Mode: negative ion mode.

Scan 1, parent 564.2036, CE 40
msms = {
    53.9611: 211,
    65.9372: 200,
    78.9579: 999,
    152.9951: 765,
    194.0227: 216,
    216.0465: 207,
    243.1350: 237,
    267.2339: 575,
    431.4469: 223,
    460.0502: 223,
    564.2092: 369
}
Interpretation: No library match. Tentative formulas, best first: C20H39NO15P-, score 0.42; C27H35NO10P-, score 0.13. Observed at 9.4 min.

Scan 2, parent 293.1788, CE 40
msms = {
    89.0228: 19,
    96.9588: (810, "HO4S-"),
    157.0106: 24,
    252.9896: 30,
    293.1790: (999, "C14H29O4S- (precursor)")
}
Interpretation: C14H29O4S-; most likely C14H30O4S as [M-H]-. No structure assigned. Observed at 9.4 min.
Possible structures for C14H30O4S [M-H]- (probability): sodium-tetradecyl-sulfate, CCCCC(CC)CCC(CC(C)C)OS(=O)(=O)O 0.46; Myristyl sulfate, CCCCCCCCCCCCCCOS(=O)(=O)O 0.03; tetradecan-2-yl hydrogen sulfate, CCCCCCCCCCCCC(C)OS(=O)(=O)O 0.03; none of these 0.48

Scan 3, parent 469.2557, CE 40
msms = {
    55.0116: 68,
    76.9239: 91,
    78.9580: (202, "O3P-"),
    112.9841: 128,
    152.9953: (331, "C3H6O5P-"),
    218.8344: 123,
    218.8555: 314,
    218.8775: 203,
    241.2170: (999, "C15H29O2-"),
    255.2251: 75,
    376.9835: 68,
    469.2546: (718, "C21H42O9P- (precursor)")
}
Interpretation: Probably LPG 15:0, C21H43O9P, as [M-H]-. This scan alone may not settle the call. Observed at 9.4 min.

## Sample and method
Organism: Edwardsiella tarda
Instrument: Agilent 6470A
Time: 5 h
Material: Bacterial cells
Treatment: exogenous L-arginine
Strain: ATCC 15947
Medium: M9 minimal medium
This injection: sample source: Wild-type
Study: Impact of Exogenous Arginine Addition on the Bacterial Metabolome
